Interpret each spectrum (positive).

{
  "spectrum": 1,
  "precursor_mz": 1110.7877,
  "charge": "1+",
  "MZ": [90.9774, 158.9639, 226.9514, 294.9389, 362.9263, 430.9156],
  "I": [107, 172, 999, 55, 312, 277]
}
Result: Likely salt cluster ion: C16H12O28F6Na15+. Estimated probability 0.89. Retention 2124 s.

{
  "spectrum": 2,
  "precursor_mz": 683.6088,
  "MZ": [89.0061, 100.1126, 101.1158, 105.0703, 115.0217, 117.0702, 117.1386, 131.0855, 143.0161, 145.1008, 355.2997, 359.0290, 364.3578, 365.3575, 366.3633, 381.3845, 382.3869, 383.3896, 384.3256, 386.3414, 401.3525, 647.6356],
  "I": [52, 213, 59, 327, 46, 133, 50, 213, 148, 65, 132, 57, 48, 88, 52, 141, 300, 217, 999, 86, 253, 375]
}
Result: Losses from the precursor: HCl to 647.6356. Small ions: 131.0855 C10H11+, 117.1386 C6H17N2+, 117.0702 C9H9+, 105.0703 C8H9+, 100.1126 C6H14N+. Retention 2125 s.

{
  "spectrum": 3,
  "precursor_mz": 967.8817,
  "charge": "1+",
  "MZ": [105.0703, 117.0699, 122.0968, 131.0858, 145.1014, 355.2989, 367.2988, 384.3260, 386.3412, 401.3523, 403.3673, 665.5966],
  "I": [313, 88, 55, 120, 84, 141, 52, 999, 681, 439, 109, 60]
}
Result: Small ions: 145.1014 C11H13+, 131.0858 C10H11+, 122.0968 C8H12N+, 117.0699 C9H9+, 105.0703 C8H9+. Retention 2125 s.

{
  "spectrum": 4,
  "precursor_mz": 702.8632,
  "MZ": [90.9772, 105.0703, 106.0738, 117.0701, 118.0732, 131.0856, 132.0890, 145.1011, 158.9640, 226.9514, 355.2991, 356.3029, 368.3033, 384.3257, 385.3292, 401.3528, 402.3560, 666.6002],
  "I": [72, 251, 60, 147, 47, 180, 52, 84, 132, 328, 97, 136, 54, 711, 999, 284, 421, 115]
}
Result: Small ions: 131.0856 C10H11+, 117.0701 C9H9+, 105.0703 C8H9+. Retention 2125 s.

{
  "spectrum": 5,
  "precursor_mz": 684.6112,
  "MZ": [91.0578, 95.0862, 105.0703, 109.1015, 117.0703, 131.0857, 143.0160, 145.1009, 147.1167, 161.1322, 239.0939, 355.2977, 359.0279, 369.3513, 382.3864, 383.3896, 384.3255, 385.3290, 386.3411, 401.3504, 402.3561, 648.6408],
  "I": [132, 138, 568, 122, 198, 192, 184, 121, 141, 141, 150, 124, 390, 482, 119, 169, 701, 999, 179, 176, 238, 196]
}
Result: Small ions: 131.0857 C10H11+, 117.0703 C9H9+, 109.1015 C8H13+, 105.0703 C8H9+, 95.0862 C7H11+. Retention 2126 s.

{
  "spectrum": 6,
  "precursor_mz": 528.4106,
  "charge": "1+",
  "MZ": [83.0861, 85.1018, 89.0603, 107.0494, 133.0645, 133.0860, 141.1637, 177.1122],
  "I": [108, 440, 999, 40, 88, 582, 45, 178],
  "ann": ["C6H11+", "C6H13+", "C4H9O2+", "C7H7O+", "C9H9O+", "C6H13O3+", "C10H21+", "C8H17O4+"]
}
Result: Tentatively CCCCCCCCCCOCCOCCOCCOCCOCCOCCOCCOCCO or a related isomer (C26H54O9, [M+NH4]+). Likely class: Organooxygen compounds. Estimated probability 0.52. Retention 2127 s.
Possible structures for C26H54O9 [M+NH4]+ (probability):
- CCCCCCCCCCOCCOCCOCCOCCOCCOCCOCCOCCO 0.47
- CC(C)CCCCCCCOCCOCCOCCOCCOCCOCCOCCOCCO 0.08
- CCCCCC(CCC)COCCOCCOCCOCCOCCOCCOCCOCCO 0.04
- none of these 0.41

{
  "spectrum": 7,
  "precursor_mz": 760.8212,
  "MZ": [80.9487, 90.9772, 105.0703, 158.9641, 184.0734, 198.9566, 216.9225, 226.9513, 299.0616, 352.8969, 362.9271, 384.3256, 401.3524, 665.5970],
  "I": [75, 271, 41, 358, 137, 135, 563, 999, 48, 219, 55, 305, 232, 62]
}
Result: Likely salt cluster ion: C10H10O20ClNa12+. Estimated probability 0.74. Retention 2128 s.

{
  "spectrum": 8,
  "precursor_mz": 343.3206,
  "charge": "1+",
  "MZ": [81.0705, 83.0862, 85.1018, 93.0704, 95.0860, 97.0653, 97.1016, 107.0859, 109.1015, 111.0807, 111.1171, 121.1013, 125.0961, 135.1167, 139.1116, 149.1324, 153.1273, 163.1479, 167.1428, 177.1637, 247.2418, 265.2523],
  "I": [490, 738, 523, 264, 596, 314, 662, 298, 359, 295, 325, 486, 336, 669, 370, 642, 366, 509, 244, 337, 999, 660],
  "ann": ["C6H9+", "C6H11+", "C6H13+", "C7H9+", "C7H11+", "C6H9O+", "C7H13+", "C8H11+", "C8H13+", "C7H11O+", "C8H15+", "C9H13+", "C8H13O+", "C10H15+", "C9H15O+", "C11H17+", "C10H17O+", "C12H19+", "C11H19O+", "C13H21+", "", ""]
}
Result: C21H43O3+; most likely C21H42O3 as [M+H]+. No structure assigned. Likely class: Fatty Acyls. Estimated probability 0.99. Retention 2128 s.

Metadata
Sample origin: Homo sapiens
Instrument: Exactive (Thermo Scientific)
Sample metadata: strain: HepG2; extract: chloroform/methanol; material: hepatoma cells; treatment: untreated control
Title: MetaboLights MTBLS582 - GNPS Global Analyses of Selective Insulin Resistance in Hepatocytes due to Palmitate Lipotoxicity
Tags: Homo sapiens
